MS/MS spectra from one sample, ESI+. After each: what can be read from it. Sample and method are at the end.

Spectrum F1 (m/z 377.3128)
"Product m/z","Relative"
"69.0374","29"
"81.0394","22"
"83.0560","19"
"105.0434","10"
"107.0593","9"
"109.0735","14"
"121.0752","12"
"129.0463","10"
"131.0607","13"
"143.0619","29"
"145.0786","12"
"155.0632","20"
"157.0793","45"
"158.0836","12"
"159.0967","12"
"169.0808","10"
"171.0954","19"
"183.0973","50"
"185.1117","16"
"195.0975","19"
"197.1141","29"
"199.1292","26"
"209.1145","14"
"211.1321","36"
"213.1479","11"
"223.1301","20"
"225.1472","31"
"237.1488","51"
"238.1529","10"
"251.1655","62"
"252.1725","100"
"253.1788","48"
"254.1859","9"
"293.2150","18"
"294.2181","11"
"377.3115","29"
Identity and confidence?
Fragments with one fitting formula: 131.0607 C8H7N2+, 121.0752 C7H9N2+. No confident formula. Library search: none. Elutes at 7.3 min.

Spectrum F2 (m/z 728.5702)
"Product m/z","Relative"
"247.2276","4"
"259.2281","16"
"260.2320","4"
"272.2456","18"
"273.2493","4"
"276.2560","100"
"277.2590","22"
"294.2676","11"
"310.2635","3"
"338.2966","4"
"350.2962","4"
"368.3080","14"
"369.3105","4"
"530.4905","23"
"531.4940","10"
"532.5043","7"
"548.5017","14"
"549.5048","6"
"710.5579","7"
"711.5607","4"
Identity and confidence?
Ion formula probably C41H78NO9+. This scan alone may not settle the call. Elutes at 7.1 min.

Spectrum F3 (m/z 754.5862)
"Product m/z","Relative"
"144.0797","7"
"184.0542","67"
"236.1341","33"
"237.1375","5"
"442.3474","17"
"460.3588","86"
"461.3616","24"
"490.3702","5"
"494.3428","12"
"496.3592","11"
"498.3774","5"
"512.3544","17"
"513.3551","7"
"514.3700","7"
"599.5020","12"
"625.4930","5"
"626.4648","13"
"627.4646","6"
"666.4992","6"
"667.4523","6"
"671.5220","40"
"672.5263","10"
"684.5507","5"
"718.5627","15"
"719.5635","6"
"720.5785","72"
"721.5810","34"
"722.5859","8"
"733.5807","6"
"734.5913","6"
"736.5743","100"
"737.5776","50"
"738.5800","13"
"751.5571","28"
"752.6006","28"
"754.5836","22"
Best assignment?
Precursor loses H2O to 736.5743, 2 H2O to 718.5627. No confident formula. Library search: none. Elutes at 7.2 min.

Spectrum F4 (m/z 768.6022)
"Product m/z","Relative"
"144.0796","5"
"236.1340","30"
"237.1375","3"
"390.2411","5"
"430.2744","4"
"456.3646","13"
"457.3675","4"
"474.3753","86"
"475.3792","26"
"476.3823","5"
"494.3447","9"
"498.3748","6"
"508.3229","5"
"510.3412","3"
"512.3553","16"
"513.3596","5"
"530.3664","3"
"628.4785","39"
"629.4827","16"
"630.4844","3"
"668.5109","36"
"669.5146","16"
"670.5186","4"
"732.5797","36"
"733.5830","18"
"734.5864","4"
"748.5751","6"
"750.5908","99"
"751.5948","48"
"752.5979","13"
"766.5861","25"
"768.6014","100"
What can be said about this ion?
Precursor loses H2O to 750.5908, 2 H2O to 732.5797. No confident formula. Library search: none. Elutes at 6.9 min.

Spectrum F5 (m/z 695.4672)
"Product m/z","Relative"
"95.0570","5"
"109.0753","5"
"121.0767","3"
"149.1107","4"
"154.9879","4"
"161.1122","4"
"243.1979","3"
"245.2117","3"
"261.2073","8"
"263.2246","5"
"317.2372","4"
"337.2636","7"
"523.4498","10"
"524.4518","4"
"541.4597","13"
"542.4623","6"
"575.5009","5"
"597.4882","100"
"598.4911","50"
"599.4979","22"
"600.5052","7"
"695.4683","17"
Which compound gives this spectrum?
Precursor loses H3PO4 to 597.4882. Ion formula probably C39H68O8P+. Elutes at 7.0 min.

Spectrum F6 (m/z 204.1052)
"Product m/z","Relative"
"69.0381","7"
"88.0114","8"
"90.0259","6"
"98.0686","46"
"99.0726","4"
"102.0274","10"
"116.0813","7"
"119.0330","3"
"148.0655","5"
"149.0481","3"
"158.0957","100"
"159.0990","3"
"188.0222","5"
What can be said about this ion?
No confident formula. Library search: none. Elutes at 7.2 min.

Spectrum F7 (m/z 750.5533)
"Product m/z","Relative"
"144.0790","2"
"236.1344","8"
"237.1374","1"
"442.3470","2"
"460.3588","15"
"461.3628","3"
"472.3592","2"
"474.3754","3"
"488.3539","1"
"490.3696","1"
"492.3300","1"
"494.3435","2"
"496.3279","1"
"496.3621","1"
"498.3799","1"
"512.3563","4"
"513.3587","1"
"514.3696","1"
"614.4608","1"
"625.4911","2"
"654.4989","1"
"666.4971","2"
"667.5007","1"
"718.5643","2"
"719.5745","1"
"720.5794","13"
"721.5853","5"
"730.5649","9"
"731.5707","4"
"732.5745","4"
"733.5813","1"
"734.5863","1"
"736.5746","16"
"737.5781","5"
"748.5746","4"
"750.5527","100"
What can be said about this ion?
Ion formula probably C43H76NO9+. This scan alone may not settle the call. Elutes at 7.1 min.

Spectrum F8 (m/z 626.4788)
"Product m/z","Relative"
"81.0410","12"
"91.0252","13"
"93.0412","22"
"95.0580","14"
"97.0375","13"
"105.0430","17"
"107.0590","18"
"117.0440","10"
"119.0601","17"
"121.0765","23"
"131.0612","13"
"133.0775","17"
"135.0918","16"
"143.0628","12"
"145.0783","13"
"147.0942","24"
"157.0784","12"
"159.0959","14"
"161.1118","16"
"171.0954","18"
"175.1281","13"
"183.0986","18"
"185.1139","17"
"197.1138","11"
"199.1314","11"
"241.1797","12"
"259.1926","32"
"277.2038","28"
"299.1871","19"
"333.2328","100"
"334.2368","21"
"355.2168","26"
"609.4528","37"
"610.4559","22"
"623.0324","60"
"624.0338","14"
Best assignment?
Precursor loses NH3 to 609.4528. Fragments with one fitting formula: 135.0918 C8H11N2+, 119.0601 C7H7N2+, 117.0440 C7H5N2+. No confident formula. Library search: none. Elutes at 7.2 min.

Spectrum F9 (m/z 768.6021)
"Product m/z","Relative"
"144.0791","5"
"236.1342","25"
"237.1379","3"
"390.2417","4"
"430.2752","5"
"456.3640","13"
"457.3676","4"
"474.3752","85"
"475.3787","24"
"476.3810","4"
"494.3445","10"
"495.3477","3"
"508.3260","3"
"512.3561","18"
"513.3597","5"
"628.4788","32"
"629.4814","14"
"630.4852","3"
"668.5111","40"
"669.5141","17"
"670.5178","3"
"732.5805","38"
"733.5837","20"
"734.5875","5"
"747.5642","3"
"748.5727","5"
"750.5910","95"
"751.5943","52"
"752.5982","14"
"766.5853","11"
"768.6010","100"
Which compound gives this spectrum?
Precursor loses H2O to 750.5910, 2 H2O to 732.5805. No confident formula. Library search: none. Elutes at 6.9 min.

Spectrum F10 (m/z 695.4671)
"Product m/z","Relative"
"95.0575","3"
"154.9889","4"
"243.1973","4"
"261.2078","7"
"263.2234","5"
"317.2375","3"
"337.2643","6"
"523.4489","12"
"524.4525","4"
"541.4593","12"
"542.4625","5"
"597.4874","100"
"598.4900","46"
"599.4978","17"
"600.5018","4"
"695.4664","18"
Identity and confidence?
Precursor loses H3PO4 to 597.4874. Ion formula probably C39H68O8P+. Elutes at 7.0 min.

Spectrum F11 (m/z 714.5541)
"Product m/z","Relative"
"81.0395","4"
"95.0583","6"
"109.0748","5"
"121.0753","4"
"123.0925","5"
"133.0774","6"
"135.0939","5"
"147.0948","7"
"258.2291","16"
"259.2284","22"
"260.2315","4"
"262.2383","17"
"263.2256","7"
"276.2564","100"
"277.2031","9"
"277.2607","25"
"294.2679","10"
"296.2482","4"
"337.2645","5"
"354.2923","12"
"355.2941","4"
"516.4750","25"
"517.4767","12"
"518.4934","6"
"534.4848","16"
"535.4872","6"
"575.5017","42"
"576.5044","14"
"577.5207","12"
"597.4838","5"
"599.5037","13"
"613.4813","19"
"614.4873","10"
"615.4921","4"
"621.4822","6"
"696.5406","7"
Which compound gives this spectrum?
Ion formula probably C40H76NO9+. Elutes at 6.9 min.

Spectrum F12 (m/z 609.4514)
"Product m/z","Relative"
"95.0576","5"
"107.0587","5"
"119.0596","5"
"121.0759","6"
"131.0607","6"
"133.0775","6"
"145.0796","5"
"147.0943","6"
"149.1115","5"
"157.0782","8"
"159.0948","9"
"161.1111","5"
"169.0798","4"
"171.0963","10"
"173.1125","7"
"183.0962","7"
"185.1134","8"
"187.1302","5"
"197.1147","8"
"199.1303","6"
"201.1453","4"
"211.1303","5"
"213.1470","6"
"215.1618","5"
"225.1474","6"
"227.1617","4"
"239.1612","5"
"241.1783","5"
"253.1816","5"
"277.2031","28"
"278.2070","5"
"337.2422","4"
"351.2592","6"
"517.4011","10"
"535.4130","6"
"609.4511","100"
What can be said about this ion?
Fragments with one fitting formula: 131.0607 C8H7N2+, 121.0759 C7H9N2+, 119.0596 C7H7N2+. No confident formula. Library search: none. Elutes at 7.2 min.

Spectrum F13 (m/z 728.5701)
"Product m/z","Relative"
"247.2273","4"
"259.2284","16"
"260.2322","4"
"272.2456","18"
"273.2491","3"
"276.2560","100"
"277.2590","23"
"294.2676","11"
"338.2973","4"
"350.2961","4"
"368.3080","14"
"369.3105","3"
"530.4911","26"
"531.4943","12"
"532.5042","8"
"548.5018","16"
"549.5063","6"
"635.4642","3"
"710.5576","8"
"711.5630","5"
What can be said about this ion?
Ion formula probably C41H78NO9+. This scan alone may not settle the call. Elutes at 7.1 min.

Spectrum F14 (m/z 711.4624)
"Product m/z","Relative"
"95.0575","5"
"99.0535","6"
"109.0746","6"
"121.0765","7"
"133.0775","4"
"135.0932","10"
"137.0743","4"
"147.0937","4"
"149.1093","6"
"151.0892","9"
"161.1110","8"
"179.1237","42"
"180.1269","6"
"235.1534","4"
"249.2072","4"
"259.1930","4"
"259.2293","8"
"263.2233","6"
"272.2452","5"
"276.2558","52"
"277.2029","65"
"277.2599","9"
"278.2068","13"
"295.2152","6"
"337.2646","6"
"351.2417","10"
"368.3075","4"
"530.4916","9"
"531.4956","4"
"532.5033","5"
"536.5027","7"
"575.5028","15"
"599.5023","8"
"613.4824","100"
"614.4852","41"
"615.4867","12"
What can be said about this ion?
Precursor loses H3PO4 to 613.4824. Fragments with one fitting formula: 121.0765 C7H9N2+. No confident formula. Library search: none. Elutes at 7.1 min.

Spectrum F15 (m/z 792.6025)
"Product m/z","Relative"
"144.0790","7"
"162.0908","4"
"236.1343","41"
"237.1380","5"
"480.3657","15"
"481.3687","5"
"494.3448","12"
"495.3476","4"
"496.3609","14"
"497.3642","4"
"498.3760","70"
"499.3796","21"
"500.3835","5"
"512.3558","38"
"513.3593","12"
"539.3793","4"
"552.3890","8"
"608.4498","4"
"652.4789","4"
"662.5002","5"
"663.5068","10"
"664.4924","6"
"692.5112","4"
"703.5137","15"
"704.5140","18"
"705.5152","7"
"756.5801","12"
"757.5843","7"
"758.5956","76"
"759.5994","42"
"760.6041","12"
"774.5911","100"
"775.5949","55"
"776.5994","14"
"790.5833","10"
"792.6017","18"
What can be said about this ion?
Precursor loses H2O to 774.5911, 2 H2O to 756.5801. No confident formula. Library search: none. Elutes at 6.9 min.

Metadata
Species: Craterellus tubaeformis
MS platform: impact HD
This injection: setting: wild collected, mushroom festival, rural; extract: methanol; material: mushroom fruiting body tissue
Dataset: Mount Pisgah Mushrooms 2019 Samples
Keywords: Mushrooms, Mount Pisgah
